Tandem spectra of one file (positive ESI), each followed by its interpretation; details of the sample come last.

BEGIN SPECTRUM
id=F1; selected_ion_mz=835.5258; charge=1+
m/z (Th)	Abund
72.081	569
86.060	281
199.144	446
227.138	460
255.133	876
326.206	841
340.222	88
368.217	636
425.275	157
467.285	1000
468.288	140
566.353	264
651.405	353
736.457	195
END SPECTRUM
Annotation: Low-mass fragments fit 86.060 C4H8NO+, 72.081 C4H10N+. RT = 9.0 min

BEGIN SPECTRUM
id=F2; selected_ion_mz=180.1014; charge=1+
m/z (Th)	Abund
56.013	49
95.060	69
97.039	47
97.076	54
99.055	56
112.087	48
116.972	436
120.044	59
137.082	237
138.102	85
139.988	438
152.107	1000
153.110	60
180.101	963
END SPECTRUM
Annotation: Likely fusaric acid, CCCCc1ccc(C(=O)O)nc1 (C10H13NO2, [M+H]+). RT = 11.5 min

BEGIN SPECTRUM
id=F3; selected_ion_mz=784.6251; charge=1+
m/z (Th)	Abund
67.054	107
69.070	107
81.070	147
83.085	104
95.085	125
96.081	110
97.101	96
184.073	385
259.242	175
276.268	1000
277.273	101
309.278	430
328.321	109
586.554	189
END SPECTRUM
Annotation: Low-mass fragments fit 97.101 C7H13+, 96.081 C6H10N+, 95.085 C7H11+, 83.085 C6H11+, 81.070 C6H9+, 69.070 C5H9+, 67.054 C5H7+. RT = 10.8 min

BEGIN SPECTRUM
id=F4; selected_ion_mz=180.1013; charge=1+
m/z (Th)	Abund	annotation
93.070	24
95.049	21
98.961	31
116.972	405
120.044	73	C7H6NO+
121.064	45	C8H9O+
135.080	23
139.987	422
148.961	39
152.107	1000	C9H14NO+
153.110	60
163.075	26
171.977	25
180.101	967	C10H14NO2+ precursor
END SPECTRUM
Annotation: Likely fusaric acid, CCCCc1ccc(C(=O)O)nc1 (C10H13NO2, [M+H]+). Class: Pyridines and derivatives. Estimated probability 0.80. RT = 9.1 min.
Structure candidates for C10H13NO2 [M+H]+, most likely first: 80% fusaric acid, CCCCc1ccc(C(=O)O)nc1; 20% not listed

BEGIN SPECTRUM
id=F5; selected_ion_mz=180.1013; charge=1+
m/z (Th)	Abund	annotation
95.060	31
98.961	27
99.055	27
116.972	344
120.044	34
121.064	32
137.082	155
138.101	28
139.987	398
148.961	31
152.107	1000	C9H14NO+
153.110	70
171.977	27
180.101	940	C10H14NO2+ precursor
END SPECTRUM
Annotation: Likely fusaric acid, CCCCc1ccc(C(=O)O)nc1 (C10H13NO2, [M+H]+). Estimated probability 0.79. RT = 10.2 min.
Structure candidates for C10H13NO2 [M+H]+, most likely first: 79% fusaric acid, CCCCc1ccc(C(=O)O)nc1; 21% not listed

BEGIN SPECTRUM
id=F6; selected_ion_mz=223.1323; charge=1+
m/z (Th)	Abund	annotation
71.049	272	C4H7O+
93.070	487	C7H9+
95.085	250	C7H11+
97.065	237	C6H9O+
111.044	275	C6H7O2+
121.064	260	C8H9O+
123.080	646	C8H11O+
155.974	782
177.127	503	C12H17O+
177.956	556
178.990	312
181.085	524	C10H13O3+
200.972	1000
223.130	327	C13H19O3+ precursor
END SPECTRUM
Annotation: Best ion formula, uncertain: C13H19O3+. Estimated probability 0.79. RT = 8.8 min

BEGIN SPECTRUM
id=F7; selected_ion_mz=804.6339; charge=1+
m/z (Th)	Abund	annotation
67.054	729	C5H7+
81.070	581	C6H9+
93.070	334	C7H9+
95.085	464	C7H11+
107.085	228	C8H11+
109.101	1000	C8H13+
121.101	201
135.116	232	C10H15+
173.117	214	C9H17O3+
243.210	219	C18H27+
261.220	422	C18H29O+
489.356	374	C30H49O5+
491.371	425	C30H51O5+
597.485	208	C39H65O4+
END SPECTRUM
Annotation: Best ion formula, uncertain: C48H86NO8+. RT = 10.5 min

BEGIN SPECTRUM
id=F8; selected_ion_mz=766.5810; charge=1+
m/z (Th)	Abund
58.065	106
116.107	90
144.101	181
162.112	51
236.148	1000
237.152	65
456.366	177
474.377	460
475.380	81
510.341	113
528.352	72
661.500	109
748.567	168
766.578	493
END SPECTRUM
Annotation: Low-mass fragments fit 144.101 C7H14NO2+, 116.107 C6H14NO+, 58.065 C3H8N+. RT = 9.7 min

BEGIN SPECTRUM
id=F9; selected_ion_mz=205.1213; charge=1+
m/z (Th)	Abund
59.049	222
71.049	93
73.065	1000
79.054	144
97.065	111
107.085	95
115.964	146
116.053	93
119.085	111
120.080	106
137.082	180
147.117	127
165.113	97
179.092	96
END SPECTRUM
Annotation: Low-mass fragments fit 147.117 C11H15+, 137.082 C6H9N4+, 119.085 C9H11+, 107.085 C8H11+, 97.065 C6H9O+, 79.054 C6H7+, 73.065 C4H9O+, 71.049 C4H7O+, 59.049 C3H7O+. Tentative formulas, best first: C13H17O2+ (score 0.23, explains 64%). RT = 11.8 min

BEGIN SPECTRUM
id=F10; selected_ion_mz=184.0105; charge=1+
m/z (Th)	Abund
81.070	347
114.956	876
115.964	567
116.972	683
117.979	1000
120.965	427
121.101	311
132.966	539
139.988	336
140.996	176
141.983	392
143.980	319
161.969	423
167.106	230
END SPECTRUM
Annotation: Likely inorganic or metal-containing ion. Estimated probability 0.80. RT = 12.2 min

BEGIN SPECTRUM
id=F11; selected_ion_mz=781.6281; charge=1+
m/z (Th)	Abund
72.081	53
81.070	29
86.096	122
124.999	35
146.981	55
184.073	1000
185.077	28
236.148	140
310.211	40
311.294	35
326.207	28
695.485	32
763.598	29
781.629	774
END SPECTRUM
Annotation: Low-mass fragments fit 86.096 C5H12N+, 72.081 C4H10N+. RT = 8.9 min

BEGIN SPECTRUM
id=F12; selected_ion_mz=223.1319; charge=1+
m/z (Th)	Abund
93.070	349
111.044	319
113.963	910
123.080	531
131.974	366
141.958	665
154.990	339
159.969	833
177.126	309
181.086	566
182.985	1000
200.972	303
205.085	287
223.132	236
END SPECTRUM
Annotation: Best ion formula, uncertain: C13H19O3+. RT = 11.8 min

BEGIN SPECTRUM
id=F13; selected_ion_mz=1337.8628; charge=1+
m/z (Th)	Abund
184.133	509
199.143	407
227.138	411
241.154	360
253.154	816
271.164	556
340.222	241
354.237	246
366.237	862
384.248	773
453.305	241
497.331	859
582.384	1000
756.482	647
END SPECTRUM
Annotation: No confident match or formula. RT = 8.3 min

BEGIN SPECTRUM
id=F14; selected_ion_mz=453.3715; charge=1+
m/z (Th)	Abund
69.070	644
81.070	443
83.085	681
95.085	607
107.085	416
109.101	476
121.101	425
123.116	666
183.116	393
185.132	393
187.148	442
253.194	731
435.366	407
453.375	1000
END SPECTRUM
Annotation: Tentative formulas, best first: C31H49O2+ (score 0.84, explains 95%). Under C31H49O2+: assigned ions: 253.194 C19H25+, 187.148 C14H19+, 185.132 C14H17+, 183.116 C14H15+, 123.116 C9H15+, 109.101 C8H13+, 107.085 C8H11+, 95.085 C7H11+, 83.085 C6H11+, 81.070 C6H9+, 69.070 C5H9+. RT = 8.9 min

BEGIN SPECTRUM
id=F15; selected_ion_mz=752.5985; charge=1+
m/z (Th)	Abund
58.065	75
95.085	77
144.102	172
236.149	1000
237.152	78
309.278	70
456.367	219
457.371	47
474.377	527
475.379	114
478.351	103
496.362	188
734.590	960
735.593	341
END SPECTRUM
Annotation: Precursor loses H2O to 734.590. Low-mass fragments fit 144.102 C7H14NO2+, 95.085 C7H11+, 58.065 C3H8N+. RT = 11.6 min

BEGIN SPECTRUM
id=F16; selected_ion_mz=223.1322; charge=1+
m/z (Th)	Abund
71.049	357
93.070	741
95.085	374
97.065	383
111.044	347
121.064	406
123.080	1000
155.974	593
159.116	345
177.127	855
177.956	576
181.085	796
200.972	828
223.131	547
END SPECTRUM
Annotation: Precursor loses C3H6 to 181.085, CH2O2 to 177.127, CH2O2 + H2O to 159.116. Low-mass fragments fit 159.116 C12H15+, 123.080 C8H11O+, 121.064 C8H9O+, 111.044 C6H7O2+, 97.065 C6H9O+, 95.085 C7H11+, 93.070 C7H9+, 71.049 C4H7O+. RT = 8.2 min

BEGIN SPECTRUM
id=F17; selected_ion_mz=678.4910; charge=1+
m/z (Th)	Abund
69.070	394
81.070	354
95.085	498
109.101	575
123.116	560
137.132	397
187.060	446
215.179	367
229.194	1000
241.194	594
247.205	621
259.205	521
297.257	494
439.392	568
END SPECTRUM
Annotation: Tentative formulas, best first: C39H68NO8+ (score 0.81, explains 100%). Under C39H68NO8+: fragments: 439.392 C31H51O+, 297.257 C22H33+, 259.205 C18H27O+, 247.205 C17H27O+, 241.194 C18H25+, 229.194 C17H25+, 215.179 C16H23+, 187.060 C8H11O5+, 137.132 C10H17+, 123.116 C9H15+, 109.101 C8H13+, 95.085 C7H11+, 81.070 C6H9+, 69.070 C5H9+. RT = 7.9 min

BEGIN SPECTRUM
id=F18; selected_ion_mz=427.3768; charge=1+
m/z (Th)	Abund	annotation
57.070	328	C4H9+
69.070	1000	C5H9+
81.070	340	C6H9+
83.085	484	C6H11+
93.070	278	C7H9+
95.085	445	C7H11+
97.101	368	C7H13+
107.085	295	C8H11+
109.101	399	C8H13+
111.117	209	C8H15+
125.059	229	C7H9O2+
153.091	320	C9H13O2+
331.335	257	C24H43+
409.310	516
END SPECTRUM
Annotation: Likely formula C26H50O4 ([M+H]+, ion C26H51O4+). Estimated probability 0.85. RT = 8.3 min

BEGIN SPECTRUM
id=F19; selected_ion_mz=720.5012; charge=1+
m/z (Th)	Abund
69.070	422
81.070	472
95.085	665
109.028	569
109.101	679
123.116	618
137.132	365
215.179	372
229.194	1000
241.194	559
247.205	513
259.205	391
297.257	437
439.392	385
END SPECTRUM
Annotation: Tentative formulas, best first: C41H70NO9+ (score 0.71, explains 100%). Top candidate: [M+H]+ of C41H69NO9. Under C41H70NO9+: peaks explained: 439.392 C31H51O+, 297.257 C22H33+, 259.205 C18H27O+, 247.205 C17H27O+, 241.194 C18H25+, 229.194 C17H25+, 215.179 C16H23+, 137.132 C10H17+, 123.116 C9H15+, 109.101 C8H13+, 109.028 C6H5O2+, 95.085 C7H11+, 81.070 C6H9+, 69.070 C5H9+. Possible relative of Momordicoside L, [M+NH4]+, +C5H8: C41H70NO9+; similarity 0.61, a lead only. RT = 8.4 min

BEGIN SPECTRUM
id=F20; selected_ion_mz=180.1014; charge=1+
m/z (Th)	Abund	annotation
56.013	26
95.060	29
97.076	25
98.961	24
116.972	297
120.044	42	C7H6NO+
121.064	41	C8H9O+
137.082	123
138.102	36
139.097	29
139.987	285
152.107	1000	C9H14NO+
153.110	60
180.101	953	C10H14NO2+ precursor
END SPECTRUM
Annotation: Likely fusaric acid, CCCCc1ccc(C(=O)O)nc1 (C10H13NO2, [M+H]+). Class: Pyridines and derivatives. Estimated probability 0.79. RT = 11.0 min.
Structure candidates for C10H13NO2 [M+H]+, most likely first: 79% fusaric acid, CCCCc1ccc(C(=O)O)nc1; 21% not listed

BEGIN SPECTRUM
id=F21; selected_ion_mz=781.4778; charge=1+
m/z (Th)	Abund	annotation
70.065	112	C4H8N+
72.081	811	C4H10N+
183.149	226	C10H19N2O+
211.143	494	C11H19N2O2+
310.211	1000	C16H28N3O3+
311.215	114
312.191	61	C15H26N3O4+
326.206	92	C16H28N3O4+
387.222	68
395.264	851
396.267	136
411.259	72
607.379	63	C30H51N6O7+
706.447	84	C35H60N7O8+
END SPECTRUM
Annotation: Likely formula C37H64N8O10 ([M+H]+, ion C37H65N8O10+). Estimated probability 0.77. RT = 7.7 min

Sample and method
Species: Alternaria
Instrument: Q Exactive
Extract: ethyl acetate
Material: fungal culture extract
Time: 3 weeks
Method: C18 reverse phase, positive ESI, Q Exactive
Dataset: Chemical and Genetic Fungal Diversity
